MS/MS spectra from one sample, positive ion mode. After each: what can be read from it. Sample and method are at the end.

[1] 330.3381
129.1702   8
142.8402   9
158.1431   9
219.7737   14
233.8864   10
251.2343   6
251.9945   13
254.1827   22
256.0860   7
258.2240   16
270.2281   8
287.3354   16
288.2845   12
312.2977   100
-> Ion formula probably C20H44NO2+. Much of the strong signal is not assigned to this ion. RT 24.3 min.

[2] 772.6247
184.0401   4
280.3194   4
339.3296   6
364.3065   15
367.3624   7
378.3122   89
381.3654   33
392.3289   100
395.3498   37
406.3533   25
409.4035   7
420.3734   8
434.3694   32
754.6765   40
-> Ion formula probably C44H87NO7P+. RT 24.6 min.

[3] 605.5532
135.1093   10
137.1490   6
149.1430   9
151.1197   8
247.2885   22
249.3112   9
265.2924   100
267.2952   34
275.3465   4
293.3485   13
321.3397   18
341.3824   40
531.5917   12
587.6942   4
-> Ion formula probably C39H73O4+. A better scan would help confirm this. Much of the strong signal is not assigned to this ion. RT 24.4 min.

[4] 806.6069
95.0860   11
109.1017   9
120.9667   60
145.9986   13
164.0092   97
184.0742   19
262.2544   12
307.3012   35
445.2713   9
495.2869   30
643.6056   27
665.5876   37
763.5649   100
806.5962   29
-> Ion formula probably C45H86NNaO7P+. Likely class: Glycerophospholipids. RT 24.3 min.
Peak assignments: 763.5649 C43H81NaO7P+; 643.6056 C43H79O3+; 495.2869 C25H45NaO6P+; 445.2713 C21H43NaO6P+; 307.3012 C21H39O+; 262.2544 C18H32N+; 164.0092 C2H8NNaO4P+; 145.9986 C2H6NNaO3P+; 109.1017 C8H13+; 95.0860 C7H11+

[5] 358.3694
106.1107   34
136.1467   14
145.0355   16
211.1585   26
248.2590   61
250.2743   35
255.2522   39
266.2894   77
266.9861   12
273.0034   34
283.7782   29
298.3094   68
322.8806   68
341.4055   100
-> Ion formula probably C22H48NO2+. RT 24.7 min.

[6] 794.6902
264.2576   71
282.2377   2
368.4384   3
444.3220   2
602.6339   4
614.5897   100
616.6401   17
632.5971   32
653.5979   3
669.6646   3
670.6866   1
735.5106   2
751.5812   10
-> Likely formula C48H93NO8 ([M+H-H2O]+, ion C48H92NO7+). Likely class: Sphingolipids. A better scan would help confirm this. RT 24.7 min.
Peak assignments: 616.6401 C42H82NO+; 614.5897 C41H76NO2+

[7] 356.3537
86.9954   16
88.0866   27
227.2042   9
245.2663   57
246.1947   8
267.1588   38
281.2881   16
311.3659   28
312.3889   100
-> Ion formula probably C22H46NO2+. RT 24.2 min.

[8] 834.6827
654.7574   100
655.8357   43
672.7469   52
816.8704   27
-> Ion formula C48H93NNaO8+; adduct and structure open. Another ion of the same compound would help confirm this. RT 24.6 min.

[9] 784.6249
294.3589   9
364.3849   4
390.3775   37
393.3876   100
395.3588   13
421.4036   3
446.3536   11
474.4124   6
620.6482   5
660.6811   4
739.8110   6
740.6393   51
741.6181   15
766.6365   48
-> Ion formula probably C45H87NO7P+. Much of the strong signal is not assigned to this ion. RT 24.3 min.

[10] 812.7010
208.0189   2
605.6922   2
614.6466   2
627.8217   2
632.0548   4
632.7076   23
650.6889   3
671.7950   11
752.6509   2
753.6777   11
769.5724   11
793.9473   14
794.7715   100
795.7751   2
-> Ion formula probably C48H94NO8+. A better scan would help confirm this. Much of the strong signal is not assigned to this ion. RT 24.7 min.

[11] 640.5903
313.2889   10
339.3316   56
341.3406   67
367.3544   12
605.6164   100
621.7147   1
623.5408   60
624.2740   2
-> Ion formula probably C39H78NO5+. Much of the strong signal is not assigned to this ion. RT 24.4 min.

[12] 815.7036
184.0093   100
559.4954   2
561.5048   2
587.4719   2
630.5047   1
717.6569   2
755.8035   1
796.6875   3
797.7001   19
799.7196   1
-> Ion formula probably C47H96N2O6P+. Much of the strong signal is not assigned to this ion. RT 24.8 min.

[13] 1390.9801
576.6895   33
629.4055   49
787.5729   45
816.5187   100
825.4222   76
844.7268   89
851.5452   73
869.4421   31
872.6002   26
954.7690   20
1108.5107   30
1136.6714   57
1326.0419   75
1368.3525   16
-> Ion formula probably C75H142NO17P2+. A better scan would help confirm this. RT 24.7 min.

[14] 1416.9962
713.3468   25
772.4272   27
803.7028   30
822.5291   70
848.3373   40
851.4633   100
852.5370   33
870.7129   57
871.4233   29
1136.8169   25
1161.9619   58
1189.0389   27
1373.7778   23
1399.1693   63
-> Ion formula probably C77H144NO17P2+. A better scan would help confirm this. Much of the strong signal is not assigned to this ion. RT 24.7 min.

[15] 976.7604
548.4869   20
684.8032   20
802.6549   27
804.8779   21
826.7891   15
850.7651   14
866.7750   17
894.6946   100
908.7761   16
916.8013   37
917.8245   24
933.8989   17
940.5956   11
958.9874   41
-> Ion formula probably C54H104NO13+. What was isolated is the M+2 isotope of that ion. RT 24.2 min.

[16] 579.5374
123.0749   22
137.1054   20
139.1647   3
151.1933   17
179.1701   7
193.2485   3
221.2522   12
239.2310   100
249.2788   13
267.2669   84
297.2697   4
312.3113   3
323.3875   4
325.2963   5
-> Ion formula C37H71O4+; adduct and structure open. A better scan would help confirm this. RT 24.3 min.

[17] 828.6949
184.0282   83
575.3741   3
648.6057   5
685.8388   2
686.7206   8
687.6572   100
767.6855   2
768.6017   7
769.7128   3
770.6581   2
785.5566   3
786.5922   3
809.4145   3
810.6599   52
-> Ion formula probably C48H94NO9+. A better scan would help confirm this. RT 24.4 min.
Peak assignments: 810.6599 C48H90O9+•; 687.6572 C45H85NO3+•

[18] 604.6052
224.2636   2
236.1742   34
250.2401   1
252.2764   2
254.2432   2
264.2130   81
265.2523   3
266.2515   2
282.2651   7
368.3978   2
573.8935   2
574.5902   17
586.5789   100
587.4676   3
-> Ion formula C40H78NO2+; adduct and structure open. A better scan would help confirm this. Much of the strong signal is not assigned to this ion. RT 24.8 min.

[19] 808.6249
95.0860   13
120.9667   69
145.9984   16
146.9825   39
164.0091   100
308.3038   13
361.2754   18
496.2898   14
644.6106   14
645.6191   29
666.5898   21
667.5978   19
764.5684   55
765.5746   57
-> Ion formula probably C47H87NO7P+. RT 24.2 min.

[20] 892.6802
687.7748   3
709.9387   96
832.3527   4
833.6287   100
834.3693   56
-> Ion formula C50H96NNaO8P+; adduct and structure open. A better scan would help confirm this. Much of the strong signal is not assigned to this ion. RT 24.3 min.

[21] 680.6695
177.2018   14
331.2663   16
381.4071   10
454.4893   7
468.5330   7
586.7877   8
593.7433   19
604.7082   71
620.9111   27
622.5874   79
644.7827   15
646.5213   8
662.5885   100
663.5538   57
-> Reads as inorganic or metal-containing ion. RT 24.7 min.

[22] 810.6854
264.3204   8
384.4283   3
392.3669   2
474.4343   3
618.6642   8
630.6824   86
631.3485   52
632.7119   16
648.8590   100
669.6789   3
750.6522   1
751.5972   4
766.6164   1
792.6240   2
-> Ion formula C48H92NO8+; adduct and structure open. A better scan would help confirm this. Much of the strong signal is not assigned to this ion. RT 24.4 min.

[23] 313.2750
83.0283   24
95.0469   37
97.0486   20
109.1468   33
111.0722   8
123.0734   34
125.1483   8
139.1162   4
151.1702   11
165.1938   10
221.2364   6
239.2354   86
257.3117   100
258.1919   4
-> Ion formula probably C19H37O3+. A better scan would help confirm this. Much of the strong signal is not assigned to this ion. RT 24.4 min.

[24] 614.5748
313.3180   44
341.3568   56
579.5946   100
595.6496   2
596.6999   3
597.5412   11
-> Ion formula probably C37H76NO5+. A better scan would help confirm this. Much of the strong signal is not assigned to this ion. RT 24.4 min.

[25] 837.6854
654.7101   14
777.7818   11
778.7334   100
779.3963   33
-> Ion formula probably C47H95N2NaO6P+. A better scan would help confirm this. Much of the strong signal is not assigned to this ion. RT 24.4 min.

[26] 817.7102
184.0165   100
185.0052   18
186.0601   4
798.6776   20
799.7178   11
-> Ion formula probably C47H96N2O6P+. What was isolated is the M+2 isotope of that ion. RT 24.4 min.

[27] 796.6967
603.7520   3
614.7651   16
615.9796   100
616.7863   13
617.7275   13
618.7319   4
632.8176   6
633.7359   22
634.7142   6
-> Ion formula probably C48H92NO7+. What was isolated is the M+2 isotope of that ion. RT 24.6 min.

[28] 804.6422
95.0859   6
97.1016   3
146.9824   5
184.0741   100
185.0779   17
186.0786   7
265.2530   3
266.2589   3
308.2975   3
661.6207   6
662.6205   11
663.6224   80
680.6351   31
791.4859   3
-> Mass differences fit C2H8NO4P to 663.6224. By mass alone: 95.0859 C7H11+. RT 24.5 min.

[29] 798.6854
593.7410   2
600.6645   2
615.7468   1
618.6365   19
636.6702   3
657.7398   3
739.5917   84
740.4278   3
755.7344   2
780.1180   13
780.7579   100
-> Ion formula probably C47H92NO8+. A better scan would help confirm this. RT 24.2 min.

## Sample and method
Source: Homo sapiens
MS platform: LTQ Orbitrap Velos
Sample metadata: treatment: viral protein orf6 plasmid; time: 48 h; strain: HEK293T; material: cells
Dataset: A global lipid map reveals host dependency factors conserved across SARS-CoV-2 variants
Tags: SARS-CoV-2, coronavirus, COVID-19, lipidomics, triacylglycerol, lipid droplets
